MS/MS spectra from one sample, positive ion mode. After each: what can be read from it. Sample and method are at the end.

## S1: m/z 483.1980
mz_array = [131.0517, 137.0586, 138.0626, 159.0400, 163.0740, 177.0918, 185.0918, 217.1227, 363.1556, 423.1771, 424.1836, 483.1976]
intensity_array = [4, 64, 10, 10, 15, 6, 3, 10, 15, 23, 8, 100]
Fragments: 217.1227 C14H17O2+, 185.0918 C11H14NaO+, 163.0740 C10H11O2+, 159.0400 C8H8NaO2+. [M+Na]+ of C25H32O8; best candidate, uncertain: Diacetoxy-1,7-bis-(4-hydroxy-3-methoxy-phenyl)heptane, COc1cc(CCC(CC(CCc2ccc(O)c(OC)c2)OC(C)=O)OC(C)=O)ccc1O. Class: Diarylheptanoids. tR 6.0 min.
Possible structures for C25H32O8 [M+Na]+ (probability): Diacetoxy-1,7-bis-(4-hydroxy-3-methoxy-phenyl)heptane, COc1cc(CCC(CC(CCc2ccc(O)c(OC)c2)OC(C)=O)OC(C)=O)ccc1O: 68%; none of these: 32%

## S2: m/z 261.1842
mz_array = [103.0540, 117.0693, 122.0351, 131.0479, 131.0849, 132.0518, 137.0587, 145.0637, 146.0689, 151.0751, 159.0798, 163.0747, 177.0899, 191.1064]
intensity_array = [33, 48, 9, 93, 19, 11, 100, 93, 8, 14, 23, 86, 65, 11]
[M+H-H2O]+ of C17H26O3; a weak lead is Paradol, CCCCCCCC(=O)CCc1ccc(O)c(OC)c1 or something close to it. Class: Phenols. tR 5.5 min.
Possible structures for C17H26O3 [M+H-H2O]+ (probability): Paradol, CCCCCCCC(=O)CCc1ccc(O)c(OC)c1: 50%; none of these: 50%

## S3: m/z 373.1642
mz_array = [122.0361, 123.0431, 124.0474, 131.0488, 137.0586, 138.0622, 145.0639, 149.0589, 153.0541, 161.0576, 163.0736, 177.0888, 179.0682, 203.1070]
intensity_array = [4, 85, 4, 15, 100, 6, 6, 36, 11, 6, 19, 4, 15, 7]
C21H25O6+; most likely C21H24O6 as [M+H]+. No structure assigned. tR 5.1 min.

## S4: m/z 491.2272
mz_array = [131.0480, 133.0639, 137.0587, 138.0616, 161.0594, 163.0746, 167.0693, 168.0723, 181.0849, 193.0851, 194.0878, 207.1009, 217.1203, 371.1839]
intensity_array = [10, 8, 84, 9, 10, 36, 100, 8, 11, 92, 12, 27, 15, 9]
[M+H]+ of C26H34O9; best candidate, uncertain: COc1cc(CCC(CC(CCc2cc(OC)c(O)c(OC)c2)OC(C)=O)OC(C)=O)ccc1O. This scan alone may not settle the call. tR 5.9 min.
Possible structures for C26H34O9 [M+H]+ (probability): COc1cc(CCC(CC(CCc2cc(OC)c(O)c(OC)c2)OC(C)=O)OC(C)=O)ccc1O: 61%; none of these: 39%

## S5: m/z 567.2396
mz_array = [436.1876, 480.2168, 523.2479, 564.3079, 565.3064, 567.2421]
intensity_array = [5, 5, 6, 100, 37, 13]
The ion is C26H40NaO12+. This scan alone may not settle the call. Much of the strong signal is not assigned to this ion. tR 4.9 min.

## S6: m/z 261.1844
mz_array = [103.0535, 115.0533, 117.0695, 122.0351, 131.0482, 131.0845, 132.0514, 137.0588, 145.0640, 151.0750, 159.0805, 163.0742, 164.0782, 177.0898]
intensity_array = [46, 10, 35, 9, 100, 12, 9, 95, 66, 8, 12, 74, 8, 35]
[M+H-H2O]+ of C17H26O3; a weak lead is Paradol, CCCCCCCC(=O)CCc1ccc(O)c(OC)c1 or something close to it. Class: Phenols. tR 5.6 min.
Possible structures for C17H26O3 [M+H-H2O]+ (probability): Paradol, CCCCCCCC(=O)CCc1ccc(O)c(OC)c1: 50%; none of these: 50%

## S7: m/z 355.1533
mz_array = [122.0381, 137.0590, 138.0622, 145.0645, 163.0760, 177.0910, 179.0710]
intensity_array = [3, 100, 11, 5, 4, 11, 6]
[M+H-H2O]+ of C21H24O6; best candidate, uncertain: Tetrahydrocurcumin, COc1cc(CCC(=O)CC(=O)CCc2ccc(O)c(OC)c2)ccc1O. tR 5.2 min.
Possible structures for C21H24O6 [M+H-H2O]+ (probability): Tetrahydrocurcumin, COc1cc(CCC(=O)CC(=O)CCc2ccc(O)c(OC)c2)ccc1O: 63%; 1,7-bis(3-hydroxy-4-methoxyphenyl)heptane-3,5-dione, COc1ccc(CCC(=O)CC(=O)CCc2ccc(OC)c(O)c2)cc1O: 11%; COc1ccc(CCC(=O)CC(=O)CCc2ccc(O)c(OC)c2)cc1O: 11%; COc1cc(CCC(=O)CC(=O)CCc2ccc(O)c(CO)c2)ccc1O: 4%; none of these: 11%

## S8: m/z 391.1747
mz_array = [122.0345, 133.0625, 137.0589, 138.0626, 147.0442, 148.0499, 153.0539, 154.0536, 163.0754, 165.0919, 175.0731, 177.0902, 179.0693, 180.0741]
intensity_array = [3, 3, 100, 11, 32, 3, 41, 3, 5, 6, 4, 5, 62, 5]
Fragments: 179.0693 C10H11O3+, 153.0539 C8H9O3+, 147.0442 C9H7O2+. [M+H]+ of C21H26O7; best candidate, uncertain: COc1cc(CCC(=O)CC(O)CCc2cc(O)c(O)c(OC)c2)ccc1O. tR 4.4 min.
Possible structures for C21H26O7 [M+H]+ (probability): COc1cc(CCC(=O)CC(O)CCc2cc(O)c(O)c(OC)c2)ccc1O: 62%; COc1cc(CCC(=O)CC(O)CCc2ccc(O)c(OCO)c2)ccc1O: 4%; none of these: 34%

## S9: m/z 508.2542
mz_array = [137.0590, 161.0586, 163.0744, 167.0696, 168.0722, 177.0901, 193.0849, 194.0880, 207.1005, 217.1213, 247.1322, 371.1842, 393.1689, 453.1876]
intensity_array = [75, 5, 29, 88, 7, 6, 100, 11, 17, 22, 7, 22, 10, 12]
Fragment formulas: 193.0849 C11H13O3+, 167.0696 C9H11O3+. [M+NH4]+ of C26H34O9; best candidate, uncertain: COc1cc(CCC(CC(CCc2cc(OC)c(O)c(OC)c2)OC(C)=O)OC(C)=O)ccc1O. Class: Diarylheptanoids. tR 5.9 min.
Possible structures for C26H34O9 [M+NH4]+ (probability): COc1cc(CCC(CC(CCc2cc(OC)c(O)c(OC)c2)OC(C)=O)OC(C)=O)ccc1O: 55%; none of these: 45%

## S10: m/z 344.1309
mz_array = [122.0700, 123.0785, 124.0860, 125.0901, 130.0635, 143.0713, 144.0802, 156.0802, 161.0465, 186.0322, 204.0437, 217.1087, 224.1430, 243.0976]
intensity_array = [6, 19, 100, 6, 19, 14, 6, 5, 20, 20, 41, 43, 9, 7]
Small ions: 156.0802 C11H10N+, 144.0802 C10H10N+. tR 6.2 min.

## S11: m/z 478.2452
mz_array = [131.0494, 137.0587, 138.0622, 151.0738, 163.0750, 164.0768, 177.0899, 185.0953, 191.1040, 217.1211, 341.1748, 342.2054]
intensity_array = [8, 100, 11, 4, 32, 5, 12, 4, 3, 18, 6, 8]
[M+NH4]+ of C25H32O8; best candidate, uncertain: Diacetoxy-1,7-bis-(4-hydroxy-3-methoxy-phenyl)heptane, COc1cc(CCC(CC(CCc2ccc(O)c(OC)c2)OC(C)=O)OC(C)=O)ccc1O. Class: Diarylheptanoids. tR 6.0 min.
Possible structures for C25H32O8 [M+NH4]+ (probability): Diacetoxy-1,7-bis-(4-hydroxy-3-methoxy-phenyl)heptane, COc1cc(CCC(CC(CCc2ccc(O)c(OC)c2)OC(C)=O)OC(C)=O)ccc1O: 59%; none of these: 41%

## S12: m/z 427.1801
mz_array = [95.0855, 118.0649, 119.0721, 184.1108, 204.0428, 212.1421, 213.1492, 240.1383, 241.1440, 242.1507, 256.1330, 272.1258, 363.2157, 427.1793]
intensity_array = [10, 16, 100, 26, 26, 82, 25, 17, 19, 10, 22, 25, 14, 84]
Ranked ion formulas (unconfirmed): C22H27N4O3S+, score 0.16. Small ions: 118.0649 C8H8N+, 95.0855 C7H11+. tR 6.2 min.

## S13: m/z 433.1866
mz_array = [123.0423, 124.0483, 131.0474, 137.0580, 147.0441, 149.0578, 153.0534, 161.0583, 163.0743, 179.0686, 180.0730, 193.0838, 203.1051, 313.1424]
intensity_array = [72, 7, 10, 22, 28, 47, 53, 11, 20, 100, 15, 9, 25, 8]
Peaks explained: 203.1051 C13H15O2+, 179.0686 C10H11O3+, 153.0534 C8H9O3+, 149.0578 C9H9O2+, 147.0441 C9H7O2+, 123.0423 C7H7O2+. C23H29O8+; most likely C23H28O8 as [M+H]+. No structure assigned. Class: Diarylheptanoids. tR 5.1 min.

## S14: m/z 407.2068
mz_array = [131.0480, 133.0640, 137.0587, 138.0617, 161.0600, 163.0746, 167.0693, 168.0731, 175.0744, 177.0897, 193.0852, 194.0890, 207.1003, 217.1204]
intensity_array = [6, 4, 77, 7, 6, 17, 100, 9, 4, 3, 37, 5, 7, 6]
Fragment formulas: 193.0852 C11H13O3+, 167.0693 C9H11O3+. [M+H]+ of C22H30O7; best candidate, uncertain: COc1cc(CCC(O)CC(O)CCc2cc(OC)c(O)c(OC)c2)ccc1O. Class: Diarylheptanoids. tR 4.6 min.
Possible structures for C22H30O7 [M+H]+ (probability): COc1cc(CCC(O)CC(O)CCc2cc(OC)c(O)c(OC)c2)ccc1O: 66%; none of these: 34%

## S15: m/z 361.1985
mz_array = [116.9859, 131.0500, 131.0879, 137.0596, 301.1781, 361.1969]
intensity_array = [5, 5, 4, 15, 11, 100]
C19H30NaO5+; most likely C19H30O5 as [M+Na]+. No structure assigned. This scan alone may not settle the call. tR 6.2 min.
Possible structures for C19H30O5 [M+Na]+ (probability): CCCCCC(CC(O)CCc1ccc(O)c(OC)c1)OC(C)=O: 14%; [6]-Gingerdiol 3-monoacetate, CCCCCC(O)CC(CCc1ccc(O)c(OC)c1)OC(C)=O: 5%; none of these: 81%

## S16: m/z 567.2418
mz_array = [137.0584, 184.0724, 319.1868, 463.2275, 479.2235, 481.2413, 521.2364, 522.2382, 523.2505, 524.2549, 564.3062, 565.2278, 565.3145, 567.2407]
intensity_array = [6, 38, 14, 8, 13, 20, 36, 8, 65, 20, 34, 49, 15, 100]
Neutral losses: CO2 to 523.2505, CH2O2 to 521.2364, C3H2O3 to 481.2413. tR 5.0 min.

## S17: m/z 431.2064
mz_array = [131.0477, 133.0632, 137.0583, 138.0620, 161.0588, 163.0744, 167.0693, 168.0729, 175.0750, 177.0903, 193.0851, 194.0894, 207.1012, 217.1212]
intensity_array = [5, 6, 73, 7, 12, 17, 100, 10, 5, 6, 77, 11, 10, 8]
The ion is C24H31O7+. This scan alone may not settle the call. tR 5.9 min.

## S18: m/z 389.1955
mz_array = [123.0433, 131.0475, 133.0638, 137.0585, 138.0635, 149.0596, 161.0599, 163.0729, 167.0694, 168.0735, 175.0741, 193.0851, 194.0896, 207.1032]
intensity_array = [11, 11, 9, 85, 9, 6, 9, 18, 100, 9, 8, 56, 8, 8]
Fragment formulas: 193.0851 C11H13O3+, 167.0694 C9H11O3+. C22H29O6+; most likely C22H28O6 as [M+H]+. No structure assigned. Class: Diarylheptanoids. tR 4.6 min.

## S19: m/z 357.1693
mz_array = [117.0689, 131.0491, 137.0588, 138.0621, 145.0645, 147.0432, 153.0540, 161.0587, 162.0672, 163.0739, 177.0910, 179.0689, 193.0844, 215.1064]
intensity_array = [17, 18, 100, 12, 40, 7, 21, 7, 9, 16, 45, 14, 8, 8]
Peaks explained: 177.0910 C11H13O2+, 145.0645 C10H9O+. Likely Hexahydrocurcumin, COc1cc(CCC(=O)CC(O)CCc2ccc(O)c(OC)c2)ccc1O (C21H26O6, [M+H-H2O]+). Class: Diarylheptanoids. tR 4.8 min.
Possible structures (probability): Hexahydrocurcumin, COc1cc(CCC(=O)CC(O)CCc2ccc(O)c(OC)c2)ccc1O as [M+H-H2O]+: 71%; Gingerenone A, COc1cc(CCC=CC(=O)CCc2ccc(O)c(OC)c2)ccc1O as [M+H]+: 4%; none of these: 25%

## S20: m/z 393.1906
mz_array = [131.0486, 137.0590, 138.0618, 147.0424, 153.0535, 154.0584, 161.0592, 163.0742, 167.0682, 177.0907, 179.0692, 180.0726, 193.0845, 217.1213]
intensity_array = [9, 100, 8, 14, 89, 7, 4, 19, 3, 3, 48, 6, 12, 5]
[M+H]+ of C21H28O7; best candidate, uncertain: COc1cc(CCC(O)CC(O)CCc2cc(O)c(O)c(OC)c2)ccc1O. Class: Diarylheptanoids. tR 4.3 min.
Possible structures for C21H28O7 [M+H]+ (probability): COc1cc(CCC(O)CC(O)CCc2cc(O)c(O)c(OC)c2)ccc1O: 56%; COc1ccc(CCC(O)CC(O)CCc2cc(O)c(O)c(OC)c2)cc1O: 6%; none of these: 38%

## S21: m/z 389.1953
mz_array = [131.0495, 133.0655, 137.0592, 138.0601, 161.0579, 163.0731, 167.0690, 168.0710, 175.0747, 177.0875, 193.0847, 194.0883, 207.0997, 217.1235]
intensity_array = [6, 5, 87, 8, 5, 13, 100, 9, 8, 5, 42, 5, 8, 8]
Fragment formulas: 193.0847 C11H13O3+, 167.0690 C9H11O3+. C22H29O6+; most likely C22H28O6 as [M+H]+. No structure assigned. Class: Diarylheptanoids. tR 4.6 min.

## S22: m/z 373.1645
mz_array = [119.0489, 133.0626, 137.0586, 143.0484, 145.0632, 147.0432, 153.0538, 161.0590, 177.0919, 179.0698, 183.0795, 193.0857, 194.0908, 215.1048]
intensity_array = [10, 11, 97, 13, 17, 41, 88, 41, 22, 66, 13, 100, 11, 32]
Main product ions: 193.0857 C11H13O3+, 179.0698 C10H11O3+, 153.0538 C8H9O3+. [M+H-H2O]+ of C21H26O7; best candidate, uncertain: COc1cc(CCC(=O)CC(O)CCc2cc(O)c(O)c(OC)c2)ccc1O. Class: Diarylheptanoids. tR 4.4 min.
Possible structures for C21H26O7 [M+H-H2O]+ (probability): COc1cc(CCC(=O)CC(O)CCc2cc(O)c(O)c(OC)c2)ccc1O: 52%; none of these: 48%

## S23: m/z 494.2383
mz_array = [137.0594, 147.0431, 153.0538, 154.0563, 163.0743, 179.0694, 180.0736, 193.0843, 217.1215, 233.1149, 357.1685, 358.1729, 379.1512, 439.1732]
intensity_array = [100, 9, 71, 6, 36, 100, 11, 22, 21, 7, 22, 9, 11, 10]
[M+NH4]+ of C25H32O9; a weak lead is COc1cc(CCC(CC(CCc2cc(O)c(O)c(OC)c2)OC(C)=O)OC(C)=O)ccc1O or something close to it. tR 5.5 min.
Possible structures for C25H32O9 [M+NH4]+ (probability): COc1cc(CCC(CC(CCc2cc(O)c(O)c(OC)c2)OC(C)=O)OC(C)=O)ccc1O: 39%; none of these: 61%

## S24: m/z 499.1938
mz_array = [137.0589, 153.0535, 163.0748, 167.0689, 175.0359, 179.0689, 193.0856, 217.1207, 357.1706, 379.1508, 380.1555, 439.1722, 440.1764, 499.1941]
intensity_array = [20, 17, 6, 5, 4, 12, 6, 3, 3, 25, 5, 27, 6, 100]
Peaks explained: 193.0856 C11H13O3+, 179.0689 C10H11O3+, 163.0748 C10H11O2+, 153.0535 C8H9O3+. [M+Na]+ of C25H32O9; best candidate, uncertain: COc1cc(CCC(CC(CCc2cc(O)c(O)c(OC)c2)OC(C)=O)OC(C)=O)ccc1O. Class: Diarylheptanoids. tR 5.5 min.
Possible structures for C25H32O9 [M+Na]+ (probability): COc1cc(CCC(CC(CCc2cc(O)c(O)c(OC)c2)OC(C)=O)OC(C)=O)ccc1O: 55%; none of these: 45%

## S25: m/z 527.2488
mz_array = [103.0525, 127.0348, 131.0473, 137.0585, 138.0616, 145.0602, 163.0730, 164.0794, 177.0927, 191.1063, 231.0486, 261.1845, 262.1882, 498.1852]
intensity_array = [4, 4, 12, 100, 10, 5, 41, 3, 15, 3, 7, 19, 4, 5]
Ion formula probably C24H40NaO11+. Another ion of the same compound would help confirm this. tR 5.0 min.

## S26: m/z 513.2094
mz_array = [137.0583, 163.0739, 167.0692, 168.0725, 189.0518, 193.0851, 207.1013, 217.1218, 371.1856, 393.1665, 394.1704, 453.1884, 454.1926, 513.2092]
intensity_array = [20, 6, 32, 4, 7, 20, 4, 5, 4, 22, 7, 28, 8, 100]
[M+Na]+ of C26H34O9; best candidate, uncertain: COc1cc(CCC(CC(CCc2cc(OC)c(O)c(OC)c2)OC(C)=O)OC(C)=O)ccc1O. tR 5.9 min.
Possible structures for C26H34O9 [M+Na]+ (probability): COc1cc(CCC(CC(CCc2cc(OC)c(O)c(OC)c2)OC(C)=O)OC(C)=O)ccc1O: 65%; none of these: 35%

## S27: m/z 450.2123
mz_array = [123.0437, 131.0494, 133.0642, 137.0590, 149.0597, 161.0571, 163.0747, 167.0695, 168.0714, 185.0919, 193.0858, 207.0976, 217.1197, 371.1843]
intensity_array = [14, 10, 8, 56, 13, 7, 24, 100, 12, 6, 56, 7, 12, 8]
C23H32NO8+; most likely C23H28O8 as [M+NH4]+. No structure assigned. tR 5.2 min.

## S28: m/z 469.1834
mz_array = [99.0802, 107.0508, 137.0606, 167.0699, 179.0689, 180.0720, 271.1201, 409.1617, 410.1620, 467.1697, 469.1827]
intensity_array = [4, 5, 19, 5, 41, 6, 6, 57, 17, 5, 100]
Peaks explained: 179.0689 C10H11O3+, 167.0699 C9H11O3+. Ion formula probably C24H30NaO8+. tR 5.5 min.

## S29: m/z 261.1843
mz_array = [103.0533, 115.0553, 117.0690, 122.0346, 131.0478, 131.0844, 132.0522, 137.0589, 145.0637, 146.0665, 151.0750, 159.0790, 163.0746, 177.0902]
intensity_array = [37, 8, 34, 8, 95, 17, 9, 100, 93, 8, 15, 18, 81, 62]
[M+H-H2O]+ of C17H26O3; a weak lead is Paradol, CCCCCCCC(=O)CCc1ccc(O)c(OC)c1 or something close to it. Class: Phenols. tR 5.5 min.
Possible structures for C17H26O3 [M+H-H2O]+ (probability): Paradol, CCCCCCCC(=O)CCc1ccc(O)c(OC)c1: 50%; none of these: 50%

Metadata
Source given for the study: food metagenome
Instrument: maXis
Material: food and beverage
Extract: ethanol
Method: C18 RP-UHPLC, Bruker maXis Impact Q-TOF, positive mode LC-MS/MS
Project: Global Foodomics dataset 3500
